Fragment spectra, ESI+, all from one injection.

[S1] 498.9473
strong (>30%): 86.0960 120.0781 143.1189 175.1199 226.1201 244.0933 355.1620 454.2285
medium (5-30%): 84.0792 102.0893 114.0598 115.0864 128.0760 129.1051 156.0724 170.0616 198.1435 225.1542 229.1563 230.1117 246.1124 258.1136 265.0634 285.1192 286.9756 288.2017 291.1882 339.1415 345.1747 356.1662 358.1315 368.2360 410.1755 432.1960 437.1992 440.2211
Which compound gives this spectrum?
Fragments with one fitting formula: 115.0864 C5H11N2O+, 86.0960 C5H12N+. Commonly read as 86.0960 (leucine or isoleucine immonium), though other structures fit. Retention time: 2.7 min.

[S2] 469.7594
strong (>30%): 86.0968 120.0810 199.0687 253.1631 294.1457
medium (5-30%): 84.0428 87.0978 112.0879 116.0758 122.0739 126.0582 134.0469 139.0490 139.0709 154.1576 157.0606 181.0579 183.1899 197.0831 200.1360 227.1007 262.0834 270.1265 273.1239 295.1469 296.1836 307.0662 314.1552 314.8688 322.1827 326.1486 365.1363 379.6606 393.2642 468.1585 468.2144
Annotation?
Fragments with one fitting formula: 157.0606 C6H9N2O3+, 120.0810 C8H10N+, 86.0968 C5H12N+. Commonly read as 120.0810 (phenylalanine immonium), 86.0968 (leucine or isoleucine immonium), though other structures fit. Retention time: 3.1 min.

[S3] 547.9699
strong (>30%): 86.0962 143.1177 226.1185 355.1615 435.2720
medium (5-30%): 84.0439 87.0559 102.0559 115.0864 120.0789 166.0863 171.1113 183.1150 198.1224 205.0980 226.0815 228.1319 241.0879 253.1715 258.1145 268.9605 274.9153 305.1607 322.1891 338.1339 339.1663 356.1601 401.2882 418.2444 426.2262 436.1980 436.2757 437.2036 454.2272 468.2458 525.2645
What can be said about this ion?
Fragments with one fitting formula: 115.0864 C5H11N2O+, 87.0559 C3H7N2O+, 86.0962 C5H12N+, 84.0439 C4H6NO+. Commonly read as 86.0962 (leucine or isoleucine immonium), 84.0439 (glutamate or glutamine fragment), though other structures fit. Retention time: 3.2 min.

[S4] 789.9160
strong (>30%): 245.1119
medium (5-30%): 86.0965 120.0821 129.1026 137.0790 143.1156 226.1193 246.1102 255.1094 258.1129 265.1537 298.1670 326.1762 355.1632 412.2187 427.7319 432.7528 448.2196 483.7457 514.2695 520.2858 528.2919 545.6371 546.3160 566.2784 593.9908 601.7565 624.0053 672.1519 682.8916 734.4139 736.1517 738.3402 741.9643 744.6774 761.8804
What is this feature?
Fragments with one fitting formula: 129.1026 C6H13N2O+, 86.0965 C5H12N+. Commonly read as 86.0965 (leucine or isoleucine immonium), though other structures fit. Retention time: 3.5 min.

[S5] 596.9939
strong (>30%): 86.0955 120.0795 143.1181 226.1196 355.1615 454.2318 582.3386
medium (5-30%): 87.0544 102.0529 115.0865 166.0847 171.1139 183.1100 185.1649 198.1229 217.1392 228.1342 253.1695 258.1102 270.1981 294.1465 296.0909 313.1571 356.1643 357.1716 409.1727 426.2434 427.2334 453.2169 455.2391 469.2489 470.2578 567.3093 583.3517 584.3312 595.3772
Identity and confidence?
Fragments with one fitting formula: 143.1181 C7H15N2O+, 115.0865 C5H11N2O+, 87.0544 C3H7N2O+, 86.0955 C5H12N+. Commonly read as 86.0955 (leucine or isoleucine immonium), though other structures fit. Retention time: 3.6 min.

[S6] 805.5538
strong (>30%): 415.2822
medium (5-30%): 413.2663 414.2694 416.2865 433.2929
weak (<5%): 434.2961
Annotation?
Best ion formula, uncertain: C48H78NaO8+. Retention time: 6.0 min.
Chance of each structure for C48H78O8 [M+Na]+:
- CC(CCC(=O)OC1CCC2(C)C(C1)CC(O)C1C2CC(O)C2(C)C(C(C)CCC(=O)O)CCC12)C1CCC2C3CCC4CC(O)CCC4(C)C3CC(O)C12C 0.13
- CC(CCC(=O)OC1CCC2(C)C(C1)CC(O)C1C2CC(O)C2(C)C(C(C)CCC(=O)O)CCC12)C1CCC2C3C(O)CC4CC(O)CCC4(C)C3CCC12C 0.11
- not listed 0.76

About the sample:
Source: Sutterella wadsworthensis
Mass spectrometer: maXis
Run details: method: polar C18 reverse phase, positive ESI, maXis Q-ToF; extract: methanol; strain: Sutterella wadsworthensis HGA0223; time: 72 h anaerobic incubation; material: bacterial culture; medium: fecal culture medium with bile salts
Dataset: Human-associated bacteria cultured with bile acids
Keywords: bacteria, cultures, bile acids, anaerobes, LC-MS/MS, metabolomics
